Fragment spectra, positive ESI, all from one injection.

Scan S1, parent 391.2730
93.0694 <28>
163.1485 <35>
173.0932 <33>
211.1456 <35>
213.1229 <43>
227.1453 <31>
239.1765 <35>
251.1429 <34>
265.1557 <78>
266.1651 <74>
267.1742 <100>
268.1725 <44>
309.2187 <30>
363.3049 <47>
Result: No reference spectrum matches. Formula: undetermined. Small ions: 163.1485 C12H19+, 93.0694 C7H9+. tR 381 s.

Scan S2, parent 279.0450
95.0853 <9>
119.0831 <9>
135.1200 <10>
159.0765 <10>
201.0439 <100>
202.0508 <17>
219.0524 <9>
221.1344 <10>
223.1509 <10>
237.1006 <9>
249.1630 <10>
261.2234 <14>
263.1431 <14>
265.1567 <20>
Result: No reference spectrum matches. Formula: undetermined. tR 373 s.

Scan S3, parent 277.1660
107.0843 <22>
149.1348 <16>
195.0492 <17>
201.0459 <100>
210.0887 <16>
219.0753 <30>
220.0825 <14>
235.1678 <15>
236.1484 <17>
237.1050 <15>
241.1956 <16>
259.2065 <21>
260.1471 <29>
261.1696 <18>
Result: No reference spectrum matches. Formula: undetermined. tR 368 s.

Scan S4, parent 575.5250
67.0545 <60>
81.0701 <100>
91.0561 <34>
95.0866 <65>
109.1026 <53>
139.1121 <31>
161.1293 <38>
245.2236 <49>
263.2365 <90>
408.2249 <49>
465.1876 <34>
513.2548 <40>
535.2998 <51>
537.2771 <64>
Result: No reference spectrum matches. Formula: undetermined. Small ions: 161.1293 C7H17N2O2+, 139.1121 C9H15O+, 81.0701 C6H9+, 67.0545 C5H7+. tR 385 s.

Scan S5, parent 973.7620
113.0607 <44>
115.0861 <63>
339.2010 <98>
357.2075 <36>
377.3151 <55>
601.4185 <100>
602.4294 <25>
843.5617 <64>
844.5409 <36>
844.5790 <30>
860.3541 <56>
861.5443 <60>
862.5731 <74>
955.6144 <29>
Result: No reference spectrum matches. Formula: undetermined. Small ions: 113.0607 C6H9O2+. tR 343 s.

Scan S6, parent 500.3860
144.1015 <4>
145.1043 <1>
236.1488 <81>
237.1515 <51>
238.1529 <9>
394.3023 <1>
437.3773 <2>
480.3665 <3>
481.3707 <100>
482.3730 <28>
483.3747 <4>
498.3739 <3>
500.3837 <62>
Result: Best ion formula, uncertain: C28H52NO6+. The selected precursor is its M+2 isotope peak. Confidence 0.70. tR 351 s.

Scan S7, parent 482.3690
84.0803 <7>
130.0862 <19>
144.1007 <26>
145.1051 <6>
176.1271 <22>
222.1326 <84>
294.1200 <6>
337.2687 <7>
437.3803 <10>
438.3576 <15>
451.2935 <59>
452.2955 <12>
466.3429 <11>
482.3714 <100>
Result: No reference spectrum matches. Formula: undetermined. Small ions: 84.0803 C5H10N+. tR 352 s.

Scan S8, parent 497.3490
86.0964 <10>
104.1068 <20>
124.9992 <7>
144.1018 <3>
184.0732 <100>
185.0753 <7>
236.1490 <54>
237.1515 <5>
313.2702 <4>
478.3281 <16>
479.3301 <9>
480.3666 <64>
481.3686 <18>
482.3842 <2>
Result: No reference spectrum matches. Formula: undetermined. Small ions: 104.1068 C5H14NO+, 86.0964 C5H12N+. Commonly read as 104.1068 (choline), though other structures fit. tR 362 s.

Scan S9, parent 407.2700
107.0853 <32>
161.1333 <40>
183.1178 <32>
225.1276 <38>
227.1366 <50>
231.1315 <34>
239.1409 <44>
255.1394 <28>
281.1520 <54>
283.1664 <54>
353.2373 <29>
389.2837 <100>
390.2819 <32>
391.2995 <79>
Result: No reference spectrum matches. Formula: undetermined. Neutral losses: 3 H2O to 353.2373. Small ions: 161.1333 C12H17+, 107.0853 C8H11+. tR 369 s.

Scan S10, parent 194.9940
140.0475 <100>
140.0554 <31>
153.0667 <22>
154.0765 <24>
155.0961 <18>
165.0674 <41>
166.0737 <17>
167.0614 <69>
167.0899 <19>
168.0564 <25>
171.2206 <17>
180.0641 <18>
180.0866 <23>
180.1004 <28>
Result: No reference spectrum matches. Formula: undetermined. tR 355 s.

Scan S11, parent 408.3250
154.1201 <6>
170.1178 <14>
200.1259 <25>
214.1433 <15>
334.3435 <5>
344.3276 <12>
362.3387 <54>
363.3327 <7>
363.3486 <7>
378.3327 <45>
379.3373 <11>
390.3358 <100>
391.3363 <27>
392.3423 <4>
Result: Best ion formula, uncertain: C21H47NO4P+. tR 350 s.

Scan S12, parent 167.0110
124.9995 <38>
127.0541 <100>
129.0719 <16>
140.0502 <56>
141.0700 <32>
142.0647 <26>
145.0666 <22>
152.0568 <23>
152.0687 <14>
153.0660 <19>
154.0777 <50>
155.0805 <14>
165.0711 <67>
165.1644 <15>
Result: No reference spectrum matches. Formula: undetermined. Neutral losses: C2H2O to 124.9995. tR 344 s.

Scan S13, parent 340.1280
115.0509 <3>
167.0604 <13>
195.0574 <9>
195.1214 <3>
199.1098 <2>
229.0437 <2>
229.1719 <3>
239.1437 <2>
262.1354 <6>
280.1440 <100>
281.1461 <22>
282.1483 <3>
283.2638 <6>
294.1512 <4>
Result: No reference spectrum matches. Candidate ion formulas, none certain: C11H23N3O7P+ 0.12. tR 365 s.

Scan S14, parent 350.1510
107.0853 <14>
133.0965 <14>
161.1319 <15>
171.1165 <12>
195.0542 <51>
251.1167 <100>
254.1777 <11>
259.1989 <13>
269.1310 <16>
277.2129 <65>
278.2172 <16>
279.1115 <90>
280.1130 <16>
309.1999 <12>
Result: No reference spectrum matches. Formula: undetermined. Small ions: 171.1165 C13H15+, 107.0853 C8H11+. tR 353 s.

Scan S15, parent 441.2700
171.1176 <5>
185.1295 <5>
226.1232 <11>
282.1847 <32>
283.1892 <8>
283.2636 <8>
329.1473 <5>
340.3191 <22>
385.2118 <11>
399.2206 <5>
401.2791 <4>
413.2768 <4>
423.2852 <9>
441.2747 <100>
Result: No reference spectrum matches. Formula: undetermined. Small ions: 171.1176 C13H15+. tR 343 s.

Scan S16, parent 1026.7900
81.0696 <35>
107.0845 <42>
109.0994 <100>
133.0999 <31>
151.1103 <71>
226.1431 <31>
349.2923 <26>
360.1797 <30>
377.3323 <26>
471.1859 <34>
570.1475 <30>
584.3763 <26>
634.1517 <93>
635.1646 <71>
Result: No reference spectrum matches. Formula: undetermined. Small ions: 81.0696 C6H9+. tR 382 s.

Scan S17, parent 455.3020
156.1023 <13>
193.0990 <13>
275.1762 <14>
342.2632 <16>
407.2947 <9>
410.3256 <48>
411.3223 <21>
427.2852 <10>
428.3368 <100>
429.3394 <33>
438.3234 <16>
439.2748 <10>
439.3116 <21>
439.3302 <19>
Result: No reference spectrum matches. Formula: undetermined. Small ions: 156.1023 C8H14NO2+. tR 377 s.

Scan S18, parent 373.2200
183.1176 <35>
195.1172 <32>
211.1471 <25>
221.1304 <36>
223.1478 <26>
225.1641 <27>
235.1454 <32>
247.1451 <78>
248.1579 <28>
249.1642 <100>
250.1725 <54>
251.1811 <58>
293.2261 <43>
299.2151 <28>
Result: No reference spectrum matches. Formula: undetermined. tR 375 s.

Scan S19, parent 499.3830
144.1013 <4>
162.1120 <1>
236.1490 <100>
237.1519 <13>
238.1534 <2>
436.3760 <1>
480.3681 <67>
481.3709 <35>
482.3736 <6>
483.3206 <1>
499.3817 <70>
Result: Best ion formula, uncertain: C28H52NO6+. The selected precursor is its M+1 isotope peak. Confidence 0.80. tR 353 s.

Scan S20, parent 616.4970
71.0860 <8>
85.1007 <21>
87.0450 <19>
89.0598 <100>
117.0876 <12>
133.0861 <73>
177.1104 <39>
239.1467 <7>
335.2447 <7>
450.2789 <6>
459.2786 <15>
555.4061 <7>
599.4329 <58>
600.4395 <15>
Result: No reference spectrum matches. Formula: undetermined. Small ions: 133.0861 C6H13O3+, 89.0598 C4H9O2+, 87.0450 C4H7O2+, 85.1007 C6H13+, 71.0860 C5H11+. Commonly read as 133.0861 (polyethylene glycol unit), 89.0598 (polyethylene glycol unit), though other structures fit. tR 362 s.

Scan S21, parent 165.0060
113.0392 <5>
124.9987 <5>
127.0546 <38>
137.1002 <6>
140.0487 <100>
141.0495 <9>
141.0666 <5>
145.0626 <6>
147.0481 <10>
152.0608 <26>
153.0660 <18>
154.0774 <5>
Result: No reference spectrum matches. Formula: undetermined. tR 357 s.

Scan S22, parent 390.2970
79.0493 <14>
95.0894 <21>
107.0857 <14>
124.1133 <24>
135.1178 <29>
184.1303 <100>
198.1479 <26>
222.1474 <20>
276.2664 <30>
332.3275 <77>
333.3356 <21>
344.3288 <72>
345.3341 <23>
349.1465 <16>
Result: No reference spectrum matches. Formula: undetermined. Small ions: 135.1178 C10H15+, 107.0857 C8H11+. tR 350 s.

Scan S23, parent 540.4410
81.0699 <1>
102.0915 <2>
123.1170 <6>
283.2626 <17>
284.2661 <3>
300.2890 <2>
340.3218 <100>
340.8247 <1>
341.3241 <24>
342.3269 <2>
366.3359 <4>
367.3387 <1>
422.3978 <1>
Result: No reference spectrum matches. Candidate ion formulas, none certain: C35H58NO3+ 0.51. Top candidate: [M+H]+ of C35H57NO3. Under C35H58NO3+: peaks explained: 366.3359 C23H44NO2+, 340.3218 C21H42NO2+, 283.2626 C18H35O2+, 123.1170 C9H15+. tR 347 s.

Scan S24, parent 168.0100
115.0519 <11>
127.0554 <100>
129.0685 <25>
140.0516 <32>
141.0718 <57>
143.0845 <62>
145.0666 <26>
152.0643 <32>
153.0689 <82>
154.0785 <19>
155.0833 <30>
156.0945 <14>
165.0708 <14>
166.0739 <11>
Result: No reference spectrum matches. Formula: undetermined. tR 371 s.

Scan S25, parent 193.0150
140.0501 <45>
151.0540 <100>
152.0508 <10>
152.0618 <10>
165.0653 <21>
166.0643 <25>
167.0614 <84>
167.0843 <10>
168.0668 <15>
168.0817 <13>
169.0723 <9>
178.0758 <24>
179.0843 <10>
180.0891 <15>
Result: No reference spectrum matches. Formula: undetermined. tR 367 s.

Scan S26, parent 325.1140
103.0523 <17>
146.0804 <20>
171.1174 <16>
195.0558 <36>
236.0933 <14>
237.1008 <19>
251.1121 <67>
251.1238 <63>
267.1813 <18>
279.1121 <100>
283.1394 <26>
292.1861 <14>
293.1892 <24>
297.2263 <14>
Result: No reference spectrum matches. Formula: undetermined. tR 382 s.

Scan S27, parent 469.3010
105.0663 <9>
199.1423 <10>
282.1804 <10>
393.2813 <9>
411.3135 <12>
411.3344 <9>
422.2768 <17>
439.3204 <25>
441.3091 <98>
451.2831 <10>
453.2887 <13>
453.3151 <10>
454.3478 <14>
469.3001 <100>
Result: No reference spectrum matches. Formula: undetermined. Small ions: 105.0663 C3H9N2O2+. tR 383 s.

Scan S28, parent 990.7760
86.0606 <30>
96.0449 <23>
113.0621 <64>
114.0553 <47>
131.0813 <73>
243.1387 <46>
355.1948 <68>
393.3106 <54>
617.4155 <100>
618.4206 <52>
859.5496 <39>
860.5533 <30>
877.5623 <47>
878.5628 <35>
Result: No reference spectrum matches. Formula: undetermined. Small ions: 131.0813 C5H11N2O2+, 114.0553 C5H8NO2+, 96.0449 C5H6NO+, 86.0606 C4H8NO+. tR 342 s.

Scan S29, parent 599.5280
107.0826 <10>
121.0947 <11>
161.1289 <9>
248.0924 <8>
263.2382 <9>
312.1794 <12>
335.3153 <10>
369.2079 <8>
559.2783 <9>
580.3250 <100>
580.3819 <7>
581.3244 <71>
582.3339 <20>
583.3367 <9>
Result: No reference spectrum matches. Formula: undetermined. Small ions: 161.1289 C7H17N2O2+. tR 359 s.

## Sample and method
Sample origin: Lecanicillium psalliotae
Acquired on: Xevo TQ MS
Study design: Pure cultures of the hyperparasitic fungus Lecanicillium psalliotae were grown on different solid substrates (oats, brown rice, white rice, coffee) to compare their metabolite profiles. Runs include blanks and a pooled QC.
Medium: brown rice
Strain: H35
Study: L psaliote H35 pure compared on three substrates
Keywords: Hyperparasite fungi
